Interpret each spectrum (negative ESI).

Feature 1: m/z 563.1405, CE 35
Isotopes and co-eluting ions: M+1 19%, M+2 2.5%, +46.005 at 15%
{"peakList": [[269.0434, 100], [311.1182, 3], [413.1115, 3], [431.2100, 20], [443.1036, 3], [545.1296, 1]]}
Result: Best ion formula, uncertain: C26H27O14-. This scan alone may not settle the call. tR 3667 s.

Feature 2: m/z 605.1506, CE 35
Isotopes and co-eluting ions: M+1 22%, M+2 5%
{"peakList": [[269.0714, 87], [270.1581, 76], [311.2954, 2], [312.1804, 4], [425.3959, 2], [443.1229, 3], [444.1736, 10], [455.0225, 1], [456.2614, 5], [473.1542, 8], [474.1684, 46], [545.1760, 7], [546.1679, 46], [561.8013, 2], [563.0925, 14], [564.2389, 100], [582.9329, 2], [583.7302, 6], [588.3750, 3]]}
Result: Ion formula C28H29O15-; adduct and structure open. This scan alone may not settle the call. Some main peaks are unassigned, so the spectrum may be mixed. tR 3668 s.

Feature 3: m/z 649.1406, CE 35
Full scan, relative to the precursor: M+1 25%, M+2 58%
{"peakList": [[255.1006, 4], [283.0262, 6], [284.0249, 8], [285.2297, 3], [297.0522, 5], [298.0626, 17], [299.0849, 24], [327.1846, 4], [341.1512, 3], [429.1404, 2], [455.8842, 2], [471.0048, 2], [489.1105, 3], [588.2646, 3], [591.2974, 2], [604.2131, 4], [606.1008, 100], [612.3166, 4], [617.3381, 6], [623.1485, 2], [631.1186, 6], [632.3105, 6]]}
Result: Tentative formulas, best first: C21H35N2O17P2- (70% of fragment height). tR 3673 s.

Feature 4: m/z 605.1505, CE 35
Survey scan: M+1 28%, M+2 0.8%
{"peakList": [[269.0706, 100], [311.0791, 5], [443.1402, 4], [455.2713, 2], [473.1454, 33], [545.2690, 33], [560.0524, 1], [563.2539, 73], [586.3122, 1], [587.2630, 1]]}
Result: Best ion formula, uncertain: C28H29O15-. Some main peaks are unassigned, so the spectrum may be mixed. tR 3685 s.

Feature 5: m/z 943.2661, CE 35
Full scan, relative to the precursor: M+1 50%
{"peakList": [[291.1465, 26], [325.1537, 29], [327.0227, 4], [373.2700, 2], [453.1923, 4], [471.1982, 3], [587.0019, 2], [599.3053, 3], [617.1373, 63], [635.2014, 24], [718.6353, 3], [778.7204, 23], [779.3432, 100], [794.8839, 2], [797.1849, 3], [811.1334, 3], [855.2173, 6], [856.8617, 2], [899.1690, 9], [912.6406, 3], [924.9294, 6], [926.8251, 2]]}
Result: Best ion formula, uncertain: C48H47O20-. This scan alone may not settle the call. tR 3686 s.

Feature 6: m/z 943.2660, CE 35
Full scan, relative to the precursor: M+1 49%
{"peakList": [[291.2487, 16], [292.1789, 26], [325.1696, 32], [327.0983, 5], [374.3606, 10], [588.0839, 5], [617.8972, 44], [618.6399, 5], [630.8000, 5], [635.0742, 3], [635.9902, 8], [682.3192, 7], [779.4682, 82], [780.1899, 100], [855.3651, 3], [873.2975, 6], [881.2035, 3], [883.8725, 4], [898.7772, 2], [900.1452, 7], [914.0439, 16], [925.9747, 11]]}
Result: Best ion formula, uncertain: C48H47O20-. This scan alone may not settle the call. Some main peaks are unassigned, so the spectrum may be mixed. tR 3692 s.

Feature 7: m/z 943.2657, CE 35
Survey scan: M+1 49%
{"peakList": [[291.2183, 13], [292.3163, 5], [308.9218, 4], [325.2372, 21], [459.3821, 3], [464.3484, 2], [471.9943, 2], [573.9977, 3], [589.4645, 3], [605.1596, 7, "C21H33O20-"], [617.4634, 16], [618.2313, 22, "C31H38O13-•"], [749.1805, 3], [779.0269, 26], [780.1564, 100, "C37H32O19-•"], [811.3168, 3], [820.0414, 5], [855.6840, 5], [900.3725, 10], [908.2433, 12], [924.9389, 2], [926.2768, 6]]}
Result: Best ion formula, uncertain: C48H47O20-. (p = 0.57). tR 3695 s.

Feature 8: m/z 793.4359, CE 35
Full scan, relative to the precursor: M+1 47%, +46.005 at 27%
{"peakList": [[455.4036, 1], [569.5027, 10], [587.0792, 1], [613.5300, 13], [631.4586, 100, "C38H63O7- (loss of C4H2O7)"], [673.4491, 6], [749.1910, 2], [771.1393, 1], [775.4313, 1]]}
Result: Best ion formula, uncertain: C42H65O14-. This scan alone may not settle the call. (p = 0.74). tR 3696 s.

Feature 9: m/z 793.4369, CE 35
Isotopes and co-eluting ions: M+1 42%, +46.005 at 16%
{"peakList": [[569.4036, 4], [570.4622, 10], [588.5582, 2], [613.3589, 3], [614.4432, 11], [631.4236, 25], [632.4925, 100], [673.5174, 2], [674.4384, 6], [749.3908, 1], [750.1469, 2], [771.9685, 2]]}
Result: Best ion formula, uncertain: C42H65O14-. This scan alone may not settle the call. Some main peaks are unassigned, so the spectrum may be mixed. tR 3701 s.

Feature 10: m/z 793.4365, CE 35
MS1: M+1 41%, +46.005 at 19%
{"peakList": [[456.4921, 1], [569.5129, 4], [570.5002, 10], [572.4946, 1], [588.4136, 1], [613.3868, 3], [614.4576, 10], [631.3825, 34, "C36H55O9- (loss of C6H10O5)"], [632.4057, 100, "C40H56O6-•"], [673.5886, 2], [674.4429, 5], [749.8447, 3]]}
Result: [M-H]- of C42H66O14; a weak lead is Wedelin, CC1(C)CCC2(C(=O)OC3OC(CO)C(O)C(O)C3O)CCC3(C)C(=CCC4C5(C)CCC(OC6OC(C(=O)O)C(O)C(O)C6O)C(C)(C)C5CCC43C)C2C1 or something close to it. This scan alone may not settle the call. (p = 0.67). tR 3702 s.
Structure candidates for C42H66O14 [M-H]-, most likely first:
- Wedelin, CC1(C)CCC2(C(=O)OC3OC(CO)C(O)C(O)C3O)CCC3(C)C(=CCC4C5(C)CCC(OC6OC(C(=O)O)C(O)C(O)C6O)C(C)(C)C5CCC43C)C2C1 (0.14)
- other (0.86)

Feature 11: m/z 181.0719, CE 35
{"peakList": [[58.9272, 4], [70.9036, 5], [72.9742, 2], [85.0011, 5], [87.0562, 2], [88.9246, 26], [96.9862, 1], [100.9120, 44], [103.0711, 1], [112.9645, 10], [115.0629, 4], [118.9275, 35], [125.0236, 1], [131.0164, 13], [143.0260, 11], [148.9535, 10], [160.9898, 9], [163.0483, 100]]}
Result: Best ion formula, uncertain: C6H13O6-. This scan alone may not settle the call. Some main peaks are unassigned, so the spectrum may be mixed. The spectrum may be mixed. tR 3702 s.

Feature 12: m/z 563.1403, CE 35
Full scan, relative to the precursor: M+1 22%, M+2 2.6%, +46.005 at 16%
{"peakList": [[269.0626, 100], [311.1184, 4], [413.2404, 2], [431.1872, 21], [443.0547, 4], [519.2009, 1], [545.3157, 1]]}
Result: Best ion formula, uncertain: C26H27O14-. Another ion of the same compound would help confirm this. tR 3703 s.

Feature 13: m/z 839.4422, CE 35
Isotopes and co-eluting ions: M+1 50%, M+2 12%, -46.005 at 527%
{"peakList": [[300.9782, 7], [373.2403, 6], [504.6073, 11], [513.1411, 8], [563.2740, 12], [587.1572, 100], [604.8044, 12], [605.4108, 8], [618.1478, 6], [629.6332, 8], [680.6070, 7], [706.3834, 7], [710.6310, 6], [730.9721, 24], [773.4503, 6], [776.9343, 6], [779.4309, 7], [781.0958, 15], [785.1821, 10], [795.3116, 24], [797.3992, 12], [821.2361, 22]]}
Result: Best ion formula, uncertain: C43H67O16-. tR 3703 s.

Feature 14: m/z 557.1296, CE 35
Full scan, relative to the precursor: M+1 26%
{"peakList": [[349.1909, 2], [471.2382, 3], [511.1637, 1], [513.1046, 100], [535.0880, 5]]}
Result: Tentative formulas, best first: C27H25O13- (61% of fragment height). Top candidate: [M-H]- of C27H26O13. tR 3713 s.

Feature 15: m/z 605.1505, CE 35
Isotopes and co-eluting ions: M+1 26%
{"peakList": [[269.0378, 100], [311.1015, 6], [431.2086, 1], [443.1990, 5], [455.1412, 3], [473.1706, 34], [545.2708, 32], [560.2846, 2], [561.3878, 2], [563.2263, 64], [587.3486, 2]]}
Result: Best ion formula, uncertain: C28H29O15-. This scan alone may not settle the call. Some main peaks are unassigned, so the spectrum may be mixed. tR 3716 s.

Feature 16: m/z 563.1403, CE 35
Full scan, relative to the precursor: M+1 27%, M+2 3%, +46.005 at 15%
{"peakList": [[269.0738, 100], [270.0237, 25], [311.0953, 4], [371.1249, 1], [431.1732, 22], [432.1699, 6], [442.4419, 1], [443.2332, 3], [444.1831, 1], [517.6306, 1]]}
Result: Ion formula C26H27O14-; adduct and structure open. This scan alone may not settle the call. Some main peaks are unassigned, so the spectrum may be mixed. tR 3725 s.

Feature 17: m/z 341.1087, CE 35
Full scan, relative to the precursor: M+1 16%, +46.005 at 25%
{"peakList": [[101.0173, 2], [112.9139, 11], [118.9750, 13], [130.8713, 6], [137.0790, 2], [143.0336, 11], [149.0706, 2], [160.8801, 14], [178.9843, 100, "C4H3O8- (loss of C8H18O3)"], [227.0287, 3], [254.8915, 3], [267.0726, 2], [281.1078, 8], [282.1557, 2], [283.1793, 3], [295.2065, 4], [296.3421, 2], [297.1382, 12], [305.2291, 2], [323.2089, 22], [325.2477, 7], [326.2838, 3]]}
Result: Best ion formula, uncertain: C12H21O11-. This scan alone may not settle the call. (p = 0.83). tR 3727 s.

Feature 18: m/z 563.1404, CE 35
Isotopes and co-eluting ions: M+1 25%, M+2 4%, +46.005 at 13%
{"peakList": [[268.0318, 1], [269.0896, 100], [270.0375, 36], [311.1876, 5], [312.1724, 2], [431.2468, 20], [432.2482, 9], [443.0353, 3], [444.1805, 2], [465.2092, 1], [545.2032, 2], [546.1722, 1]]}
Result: Best ion formula, uncertain: C26H27O14-. This scan alone may not settle the call. tR 3731 s.

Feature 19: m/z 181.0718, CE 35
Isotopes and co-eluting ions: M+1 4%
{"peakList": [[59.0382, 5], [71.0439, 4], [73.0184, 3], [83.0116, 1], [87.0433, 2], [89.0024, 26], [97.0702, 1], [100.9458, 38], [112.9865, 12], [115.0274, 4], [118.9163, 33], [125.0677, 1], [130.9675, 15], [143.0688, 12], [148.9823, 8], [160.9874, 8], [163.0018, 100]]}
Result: Best ion formula, uncertain: C6H13O6-. Some main peaks are unassigned, so the spectrum may be mixed. tR 3734 s.

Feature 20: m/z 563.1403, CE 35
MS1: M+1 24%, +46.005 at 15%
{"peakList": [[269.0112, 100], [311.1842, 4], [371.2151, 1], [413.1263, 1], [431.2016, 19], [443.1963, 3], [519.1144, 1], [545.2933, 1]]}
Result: Best ion formula, uncertain: C26H27O14-. This scan alone may not settle the call. tR 3736 s.

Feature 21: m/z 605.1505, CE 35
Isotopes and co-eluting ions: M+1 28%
{"peakList": [[269.0462, 100, "C15H9O5-"], [311.0436, 5], [431.1837, 1], [443.3014, 7], [455.1152, 3], [473.1471, 32, "C24H25O10- (loss of C4H4O5)"], [545.2308, 31], [561.3864, 2], [563.1656, 72], [587.2283, 1]]}
Result: Best ion formula, uncertain: C28H29O15-. (p = 0.59). tR 3753 s.

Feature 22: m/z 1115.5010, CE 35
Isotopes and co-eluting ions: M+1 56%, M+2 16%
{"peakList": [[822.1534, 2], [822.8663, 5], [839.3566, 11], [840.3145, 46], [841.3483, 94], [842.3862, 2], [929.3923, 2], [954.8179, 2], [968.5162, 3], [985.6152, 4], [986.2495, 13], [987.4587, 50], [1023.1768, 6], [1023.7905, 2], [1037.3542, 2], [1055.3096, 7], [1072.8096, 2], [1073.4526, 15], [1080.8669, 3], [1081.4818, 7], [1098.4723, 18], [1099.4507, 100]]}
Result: Mass differences fit NH3 to 1098.4723, C3H6 to 1073.4526. tR 3754 s.

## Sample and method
Listed for the study as a whole: Petroselinum crispum, blank sample
Instrument: LTQ-FT (Thermo Fisher Scientific)
Sample metadata: treatment: greenhouse grown, 15N labeled; cultivar: Paramount; organism: Petroselinum crispum; tissue: shoot
Title: LC-MS analysis of parsley
